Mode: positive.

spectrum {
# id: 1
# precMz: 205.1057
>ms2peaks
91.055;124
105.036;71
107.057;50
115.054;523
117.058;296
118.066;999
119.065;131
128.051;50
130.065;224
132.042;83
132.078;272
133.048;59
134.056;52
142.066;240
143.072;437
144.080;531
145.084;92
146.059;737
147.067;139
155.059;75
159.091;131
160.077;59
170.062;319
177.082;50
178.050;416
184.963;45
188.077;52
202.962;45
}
Probably not a sample metabolite as such: calcium adduct ion, CaC6H19N3O2+. (p = 0.71). Retention 0.6 min.

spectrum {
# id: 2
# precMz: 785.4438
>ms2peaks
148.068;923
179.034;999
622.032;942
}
Ion formula probably C44H65O12+. A better scan would help confirm this. Retention 1.7 min.

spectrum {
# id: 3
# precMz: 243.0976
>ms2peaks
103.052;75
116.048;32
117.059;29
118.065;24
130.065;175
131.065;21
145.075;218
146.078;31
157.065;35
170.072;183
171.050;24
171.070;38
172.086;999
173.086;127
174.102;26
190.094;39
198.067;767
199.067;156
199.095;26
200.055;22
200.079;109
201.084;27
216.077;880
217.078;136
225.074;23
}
Likely formula C11H10N6O ([M+H]+, ion C11H11N6O+). (p = 0.71). Retention 1.8 min.

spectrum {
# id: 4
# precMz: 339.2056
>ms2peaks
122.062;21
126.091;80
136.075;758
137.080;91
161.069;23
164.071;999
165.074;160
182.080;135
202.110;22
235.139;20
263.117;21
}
Ion formula probably C21H27N2O2+. A better scan would help confirm this. (p = 0.70). Retention 1.9 min.

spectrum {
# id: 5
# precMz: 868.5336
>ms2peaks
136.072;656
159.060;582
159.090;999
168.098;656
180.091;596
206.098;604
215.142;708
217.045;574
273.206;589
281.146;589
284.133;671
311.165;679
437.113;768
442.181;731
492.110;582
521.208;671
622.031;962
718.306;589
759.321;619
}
Ion formula probably C46H78NO14+. A better scan would help confirm this. (p = 0.57). Retention 2.4 min.

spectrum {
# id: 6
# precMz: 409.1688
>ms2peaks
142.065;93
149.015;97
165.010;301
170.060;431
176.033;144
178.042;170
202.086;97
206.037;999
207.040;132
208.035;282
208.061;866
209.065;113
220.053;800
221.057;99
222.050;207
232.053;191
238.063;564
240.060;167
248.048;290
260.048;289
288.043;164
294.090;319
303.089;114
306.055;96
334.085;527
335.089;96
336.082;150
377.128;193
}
Likely metal adduct ion. (p = 0.66). Retention 3.0 min.

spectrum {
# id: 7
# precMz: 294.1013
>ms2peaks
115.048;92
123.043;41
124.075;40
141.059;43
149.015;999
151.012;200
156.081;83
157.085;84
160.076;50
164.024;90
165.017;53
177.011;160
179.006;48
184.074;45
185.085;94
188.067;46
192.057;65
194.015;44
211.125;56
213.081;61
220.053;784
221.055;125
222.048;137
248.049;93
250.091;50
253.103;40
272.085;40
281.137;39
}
Ion formula probably C14H17ClN3O2+. (p = 0.51). Retention 3.0 min.

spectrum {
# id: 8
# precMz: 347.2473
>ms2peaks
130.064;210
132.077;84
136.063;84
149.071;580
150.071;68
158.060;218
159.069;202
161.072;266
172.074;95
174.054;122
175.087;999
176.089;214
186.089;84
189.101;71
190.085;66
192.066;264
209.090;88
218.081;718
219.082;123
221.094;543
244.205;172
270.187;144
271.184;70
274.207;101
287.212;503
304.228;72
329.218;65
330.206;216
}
Probably not a sample metabolite as such: calcium adduct ion, CaC15H37N3O3+. (p = 0.61). Retention 3.7 min.

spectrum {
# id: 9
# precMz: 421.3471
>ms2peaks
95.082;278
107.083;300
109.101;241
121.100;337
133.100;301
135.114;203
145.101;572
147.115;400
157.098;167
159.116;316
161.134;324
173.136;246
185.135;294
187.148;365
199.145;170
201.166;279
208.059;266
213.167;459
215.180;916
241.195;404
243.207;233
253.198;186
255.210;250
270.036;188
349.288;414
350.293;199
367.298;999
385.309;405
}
Ion formula probably C30H45O+. (p = 0.54). Retention 4.0 min.

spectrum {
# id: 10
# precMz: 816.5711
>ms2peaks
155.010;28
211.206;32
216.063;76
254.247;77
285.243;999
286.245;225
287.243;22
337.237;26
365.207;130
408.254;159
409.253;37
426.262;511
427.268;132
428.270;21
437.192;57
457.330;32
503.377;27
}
Ion formula probably C44H83NO10P+. (p = 0.57). Retention 4.5 min.

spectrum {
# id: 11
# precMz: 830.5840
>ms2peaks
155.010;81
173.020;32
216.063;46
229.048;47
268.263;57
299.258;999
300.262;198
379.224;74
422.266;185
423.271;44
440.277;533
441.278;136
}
Ion formula probably C45H85NO10P+. (p = 0.69). Retention 4.9 min.
Possible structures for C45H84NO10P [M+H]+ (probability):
- 30% CCCCCC=CCC=CCCCCCCCCCCCCCC(=O)NC(COP(=O)(O)OCC(O)COC(=O)CCCCCCCCCCCCCC)C(=O)O
- 70% other

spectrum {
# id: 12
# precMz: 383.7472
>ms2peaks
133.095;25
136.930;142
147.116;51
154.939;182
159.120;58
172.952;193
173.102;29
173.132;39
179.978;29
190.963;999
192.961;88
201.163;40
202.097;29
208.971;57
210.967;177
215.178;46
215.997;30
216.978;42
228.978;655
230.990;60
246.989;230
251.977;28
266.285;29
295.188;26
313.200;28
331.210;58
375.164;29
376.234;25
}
Likely inorganic or metal-containing ion. (p = 0.80). Retention 5.6 min.

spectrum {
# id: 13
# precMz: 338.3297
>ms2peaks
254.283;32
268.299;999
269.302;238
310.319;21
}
Ion formula probably C19H40N5+. A better scan would help confirm this. (p = 0.75). Retention 7.2 min.

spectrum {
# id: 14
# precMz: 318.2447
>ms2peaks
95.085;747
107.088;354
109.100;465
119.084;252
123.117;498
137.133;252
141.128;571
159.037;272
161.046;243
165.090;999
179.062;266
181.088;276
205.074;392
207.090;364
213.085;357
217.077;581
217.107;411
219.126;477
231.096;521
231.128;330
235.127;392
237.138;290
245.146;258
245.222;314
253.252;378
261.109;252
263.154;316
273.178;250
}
Ion formula probably C20H32NO2+. A better scan would help confirm this. Much of the strong signal is not assigned to this ion. Retention 7.5 min.

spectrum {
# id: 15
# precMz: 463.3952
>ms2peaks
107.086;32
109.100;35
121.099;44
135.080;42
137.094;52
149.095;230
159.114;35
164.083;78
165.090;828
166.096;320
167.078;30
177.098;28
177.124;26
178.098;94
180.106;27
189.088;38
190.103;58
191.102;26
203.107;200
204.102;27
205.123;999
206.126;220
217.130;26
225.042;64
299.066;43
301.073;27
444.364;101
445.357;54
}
Ion formula probably C29H52NO3+. The selected precursor is its M+1 isotope peak. (p = 0.76). Retention 8.5 min.

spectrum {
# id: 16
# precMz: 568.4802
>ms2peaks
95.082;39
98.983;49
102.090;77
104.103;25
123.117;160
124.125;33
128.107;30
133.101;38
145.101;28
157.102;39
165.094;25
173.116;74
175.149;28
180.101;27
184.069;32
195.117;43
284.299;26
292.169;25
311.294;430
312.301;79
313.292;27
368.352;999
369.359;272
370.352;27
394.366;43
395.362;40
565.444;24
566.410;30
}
Ion formula probably C30H66NO8+. This spectrum alone may not be enough to confirm it. Retention 9.3 min.

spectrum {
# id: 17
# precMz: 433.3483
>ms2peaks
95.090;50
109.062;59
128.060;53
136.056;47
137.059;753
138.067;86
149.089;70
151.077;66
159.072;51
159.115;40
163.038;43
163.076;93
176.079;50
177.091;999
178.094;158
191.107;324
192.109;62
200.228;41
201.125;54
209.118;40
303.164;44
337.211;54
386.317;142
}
Ion formula probably C29H46NaO+. Another ion of the same compound would help confirm this. Much of the strong signal is not assigned to this ion. Retention 9.4 min.

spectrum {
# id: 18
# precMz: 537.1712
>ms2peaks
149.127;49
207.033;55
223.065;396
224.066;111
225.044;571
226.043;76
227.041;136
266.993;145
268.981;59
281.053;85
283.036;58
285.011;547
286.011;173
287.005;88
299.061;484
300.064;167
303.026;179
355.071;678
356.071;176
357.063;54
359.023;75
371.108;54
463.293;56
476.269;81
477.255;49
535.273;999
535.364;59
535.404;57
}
Likely siloxane background ion. (p = 0.95). Retention 10.1 min.

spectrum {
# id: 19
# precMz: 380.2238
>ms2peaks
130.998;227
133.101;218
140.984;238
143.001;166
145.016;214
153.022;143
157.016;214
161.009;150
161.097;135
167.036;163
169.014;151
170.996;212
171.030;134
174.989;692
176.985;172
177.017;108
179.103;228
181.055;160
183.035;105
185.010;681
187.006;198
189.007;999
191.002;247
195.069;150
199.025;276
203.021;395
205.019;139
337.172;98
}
Likely metal adduct ion. (p = 0.65). Retention 10.2 min.

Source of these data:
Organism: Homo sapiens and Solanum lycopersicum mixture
Instrument: maXis
Preparation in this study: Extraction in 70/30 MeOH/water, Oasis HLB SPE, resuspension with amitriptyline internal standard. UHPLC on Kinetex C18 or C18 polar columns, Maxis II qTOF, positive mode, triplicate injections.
Serum percent: 0
Extract: 70/30 methanol/water, SPE Oasis HLB
Material: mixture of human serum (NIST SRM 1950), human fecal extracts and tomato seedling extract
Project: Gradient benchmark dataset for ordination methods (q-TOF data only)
